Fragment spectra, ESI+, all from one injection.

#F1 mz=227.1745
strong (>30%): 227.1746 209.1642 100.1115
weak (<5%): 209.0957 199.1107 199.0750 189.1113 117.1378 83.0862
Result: [M+H]+ of C12H22N2O2; best candidate, uncertain: 1,8-diazacyclotetradecane-2,7-dione, O=C1CCCCC(=O)NCCCCCCN1. Retention 403 s.
Annotated peaks: m/z 100.1115 C6H14N+ | m/z 209.1642 C12H21N2O+ (loss of H2O) | m/z 227.1746 C12H23N2O2+ (precursor)
Possible structures for C12H22N2O2 [M+H]+ (probability): 1,8-diazacyclotetradecane-2,7-dione, O=C1CCCCC(=O)NCCCCCCN1 (0.63) | other (0.37)

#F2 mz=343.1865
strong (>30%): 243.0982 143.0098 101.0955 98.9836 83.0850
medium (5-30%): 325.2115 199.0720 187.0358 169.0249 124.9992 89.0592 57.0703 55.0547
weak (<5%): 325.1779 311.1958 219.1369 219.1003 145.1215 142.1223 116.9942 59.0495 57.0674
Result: Tentatively bis(2-butoxyethyl) 2-hydroxyethyl phosphate, CCCCOCCOP(=O)(OCCO)OCCOCCCC or a related isomer (C14H31O7P, [M+H]+). Retention 436 s.
Annotated peaks: m/z 55.0547 C4H7+ | m/z 57.0703 C4H9+ | m/z 83.0850 C6H11+ | m/z 89.0592 C4H9O2+ | m/z 98.9836 H4O4P+ | m/z 101.0955 C6H13O+ | m/z 124.9992 C2H6O4P+ | m/z 143.0098 C2H8O5P+ | m/z 169.0249 C4H10O5P+ | m/z 187.0358 C4H12O6P+ | m/z 199.0720 C6H16O5P+ | m/z 243.0982 C8H20O6P+
Possible structures for C14H31O7P [M+H]+ (probability): bis(2-butoxyethyl) 2-hydroxyethyl phosphate, CCCCOCCOP(=O)(OCCO)OCCOCCCC (0.39) | CCCCOCCOCCOP(=O)(O)OCCOCCCC (in silico) (0.04) | other (0.57)

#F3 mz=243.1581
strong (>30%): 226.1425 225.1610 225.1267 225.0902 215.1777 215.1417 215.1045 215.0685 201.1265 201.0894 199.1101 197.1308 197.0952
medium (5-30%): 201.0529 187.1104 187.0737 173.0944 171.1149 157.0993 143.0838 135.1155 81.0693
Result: Composition C13H23O4+; not identified further. Another ion of the same compound would help confirm this. Retention 405 s.

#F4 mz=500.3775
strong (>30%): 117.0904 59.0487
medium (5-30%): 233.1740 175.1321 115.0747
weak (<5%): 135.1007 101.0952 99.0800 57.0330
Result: Likely PPG (8), CC(O)COC(C)COC(C)COC(C)COC(C)COC(C)COC(C)COC(C)CO (C24H50O9, [M+NH4]+). Retention 426 s.
Annotated peaks: m/z 59.0487 C3H7O+ | m/z 99.0800 C6H11O+ | m/z 115.0747 C6H11O2+ | m/z 117.0904 C6H13O2+ | m/z 175.1321 C9H19O3+ | m/z 233.1740 C12H25O4+
Possible structures for C24H50O9 [M+NH4]+ (probability): PPG (8), CC(O)COC(C)COC(C)COC(C)COC(C)COC(C)COC(C)COC(C)CO (0.72) | CC(O)COC(C)COC(C)COC(C)COCC(C)OCC(C)OCC(C)OCC(C)O (0.06) | other (0.22)

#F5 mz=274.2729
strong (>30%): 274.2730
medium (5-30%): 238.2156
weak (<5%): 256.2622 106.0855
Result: Tentative composition C16H36NO2+. Retention 445 s.

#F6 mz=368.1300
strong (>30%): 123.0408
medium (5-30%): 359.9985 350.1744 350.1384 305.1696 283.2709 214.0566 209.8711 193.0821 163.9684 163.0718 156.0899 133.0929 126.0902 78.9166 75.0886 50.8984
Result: Candidate ion formulas, none certain: C15H23NNaO8+ 0.10. Retention 416 s.

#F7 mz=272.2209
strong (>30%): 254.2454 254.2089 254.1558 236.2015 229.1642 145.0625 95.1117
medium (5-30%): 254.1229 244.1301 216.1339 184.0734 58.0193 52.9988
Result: Composition C15H30NO3+; not identified further. Retention 461 s.

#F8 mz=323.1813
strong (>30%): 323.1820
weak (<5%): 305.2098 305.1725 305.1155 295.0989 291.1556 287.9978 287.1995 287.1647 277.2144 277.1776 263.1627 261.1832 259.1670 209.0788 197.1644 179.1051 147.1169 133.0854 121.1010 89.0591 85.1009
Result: Tentative composition C16H28NaO5+. Retention 425 s.

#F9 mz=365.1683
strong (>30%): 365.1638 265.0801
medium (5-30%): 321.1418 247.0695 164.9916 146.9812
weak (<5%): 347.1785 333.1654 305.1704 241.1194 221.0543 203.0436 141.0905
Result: Candidate ion formulas, none certain: C14H31NaO7P+ 0.26. Retention 437 s.

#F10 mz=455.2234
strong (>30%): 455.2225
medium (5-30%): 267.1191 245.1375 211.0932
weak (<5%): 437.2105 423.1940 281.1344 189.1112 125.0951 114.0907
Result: Tentative composition C21H36NaO9+. Retention 410 s.
Annotated peaks: m/z 189.1112 C9H17O4+ | m/z 211.0932 C9H16NaO4+ | m/z 245.1375 C12H21O5+ | m/z 267.1191 C12H20NaO5+ | m/z 455.2225 C21H36NaO9+ (precursor)

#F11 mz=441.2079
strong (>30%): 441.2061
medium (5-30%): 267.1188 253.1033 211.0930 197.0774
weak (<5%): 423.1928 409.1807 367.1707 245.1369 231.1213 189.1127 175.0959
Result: Tentative composition C20H34NaO9+. Retention 382 s.
Annotated peaks: m/z 175.0959 C8H15O4+ | m/z 197.0774 C8H14NaO4+ | m/z 211.0930 C9H16NaO4+ | m/z 231.1213 C11H19O5+ | m/z 245.1369 C12H21O5+ | m/z 253.1033 C11H18NaO5+ | m/z 267.1188 C12H20NaO5+ | m/z 367.1707 C17H28NaO7+ (loss of C3H6O2) | m/z 409.1807 C19H30NaO8+ (loss of CH4O) | m/z 441.2061 C20H34NaO9+ (precursor)

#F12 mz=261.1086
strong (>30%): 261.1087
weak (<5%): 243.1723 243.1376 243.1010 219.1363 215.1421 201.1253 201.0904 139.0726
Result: Tentative composition C13H18NaO4+. A better scan would help confirm this. Retention 396 s.

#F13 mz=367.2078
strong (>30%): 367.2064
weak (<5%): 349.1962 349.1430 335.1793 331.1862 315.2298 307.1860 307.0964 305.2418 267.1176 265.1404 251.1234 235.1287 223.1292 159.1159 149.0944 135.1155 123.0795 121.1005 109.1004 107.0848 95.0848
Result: Tentative composition C18H32NaO6+. Retention 452 s.
Annotated peaks: m/z 95.0848 C7H11+ | m/z 107.0848 C8H11+ | m/z 109.1004 C8H13+ | m/z 121.1005 C9H13+ | m/z 123.0795 C8H11O+ | m/z 135.1155 C10H15+ | m/z 149.0944 C10H13O+ | m/z 159.1159 C12H15+ | m/z 223.1292 C11H20NaO3+ | m/z 235.1287 C12H20NaO3+ | m/z 251.1234 C12H20NaO4+ | m/z 265.1404 C13H22NaO4+ | m/z 307.1860 C16H28NaO4+ (loss of C2H4O2) | m/z 349.1962 C18H30NaO5+ (loss of H2O) | m/z 367.2064 C18H32NaO6+ (precursor)

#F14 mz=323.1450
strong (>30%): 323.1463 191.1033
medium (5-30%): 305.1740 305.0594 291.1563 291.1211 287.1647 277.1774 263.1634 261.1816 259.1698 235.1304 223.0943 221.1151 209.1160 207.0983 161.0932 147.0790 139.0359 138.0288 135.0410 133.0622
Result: Likely formula C15H24O6 ([M+Na]+, ion C15H24NaO6+). Retention 405 s.
Annotated peaks: m/z 133.0622 C7H10NaO+ | m/z 135.0410 C6H8NaO2+ | m/z 139.0359 C5H8NaO3+ | m/z 147.0790 C10H11O+ | m/z 161.0932 C9H14NaO+ | m/z 191.1033 C10H16NaO2+ | m/z 207.0983 C10H16NaO3+ | m/z 209.1160 C12H17O3+ | m/z 323.1463 C15H24NaO6+ (precursor)

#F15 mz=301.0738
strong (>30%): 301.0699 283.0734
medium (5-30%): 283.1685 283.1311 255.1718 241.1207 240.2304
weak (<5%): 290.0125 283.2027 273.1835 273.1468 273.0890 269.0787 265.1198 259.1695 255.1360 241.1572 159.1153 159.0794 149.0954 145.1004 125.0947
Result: Small ions: 149.0954 C10H13O+, 145.1004 C11H13+. Retention 443 s.

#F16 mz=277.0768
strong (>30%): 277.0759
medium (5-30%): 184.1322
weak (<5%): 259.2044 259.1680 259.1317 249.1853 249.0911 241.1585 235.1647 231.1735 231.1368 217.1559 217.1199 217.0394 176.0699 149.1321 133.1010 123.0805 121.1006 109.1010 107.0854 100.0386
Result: Tentative composition C19H14Cl+. This spectrum alone may not be enough to confirm it. Retention 431 s.

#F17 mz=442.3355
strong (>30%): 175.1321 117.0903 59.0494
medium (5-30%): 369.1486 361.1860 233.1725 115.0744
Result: Likely PPG (7), CC(O)COC(C)COC(C)COC(C)COC(C)COC(C)COC(C)CO (C21H44O8, [M+NH4]+). Likely class: Organooxygen compounds. Retention 387 s.
Annotated peaks: m/z 59.0494 C3H7O+ | m/z 115.0744 C6H11O2+ | m/z 117.0903 C6H13O2+ | m/z 175.1321 C9H19O3+
Possible structures for C21H44O8 [M+NH4]+ (probability): PPG (7), CC(O)COC(C)COC(C)COC(C)COC(C)COC(C)COC(C)CO (0.84) | CC(O)COCC(C)OCC(C)OCC(C)OCC(C)OCC(C)OCC(C)O (0.03) | other (0.13)

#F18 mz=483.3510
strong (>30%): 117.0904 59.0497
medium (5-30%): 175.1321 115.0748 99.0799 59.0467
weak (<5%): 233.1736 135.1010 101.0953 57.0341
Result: [M+H]+ of C24H50O9; best candidate, uncertain: PPG (8), CC(O)COC(C)COC(C)COC(C)COC(C)COC(C)COC(C)COC(C)CO. Likely class: Organooxygen compounds. Retention 426 s.
Annotated peaks: m/z 59.0497 C3H7O+ | m/z 99.0799 C6H11O+ | m/z 101.0953 C6H13O+ | m/z 115.0748 C6H11O2+ | m/z 117.0904 C6H13O2+ | m/z 175.1321 C9H19O3+
Possible structures for C24H50O9 [M+H]+ (probability): PPG (8), CC(O)COC(C)COC(C)COC(C)COC(C)COC(C)COC(C)COC(C)CO (0.68) | other (0.32)

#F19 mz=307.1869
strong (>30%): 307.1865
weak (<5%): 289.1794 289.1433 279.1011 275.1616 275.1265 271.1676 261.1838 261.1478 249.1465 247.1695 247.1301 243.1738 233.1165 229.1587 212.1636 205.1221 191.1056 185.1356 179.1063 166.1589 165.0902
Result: Tentative composition C16H28NaO4+. Another ion of the same compound would help confirm this. Retention 426 s.

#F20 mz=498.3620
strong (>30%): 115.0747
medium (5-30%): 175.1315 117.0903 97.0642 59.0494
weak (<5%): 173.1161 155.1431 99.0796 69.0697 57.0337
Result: Likely formula C24H48O9 ([M+NH4]+, ion C24H52NO9+). Retention 447 s.
Annotated peaks: m/z 59.0494 C3H7O+ | m/z 97.0642 C6H9O+ | m/z 115.0747 C6H11O2+ | m/z 117.0903 C6H13O2+ | m/z 155.1431 C10H19O+ | m/z 175.1315 C9H19O3+

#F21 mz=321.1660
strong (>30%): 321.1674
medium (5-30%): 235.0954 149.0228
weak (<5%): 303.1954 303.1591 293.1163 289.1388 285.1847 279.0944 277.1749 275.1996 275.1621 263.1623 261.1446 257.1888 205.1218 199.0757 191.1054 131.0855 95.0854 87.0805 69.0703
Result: Tentative composition C16H26NaO5+. A better scan would help confirm this. Retention 419 s.

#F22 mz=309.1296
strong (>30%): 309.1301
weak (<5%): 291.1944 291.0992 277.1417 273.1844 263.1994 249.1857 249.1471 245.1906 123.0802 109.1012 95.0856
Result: Tentative composition C14H22NaO6+. Another ion of the same compound would help confirm this. Retention 457 s.

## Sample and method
Source given for the study: environmental samples
Acquired on: LTQ Orbitrap Elite
Material: sea spray aerosol on filter
Dataset: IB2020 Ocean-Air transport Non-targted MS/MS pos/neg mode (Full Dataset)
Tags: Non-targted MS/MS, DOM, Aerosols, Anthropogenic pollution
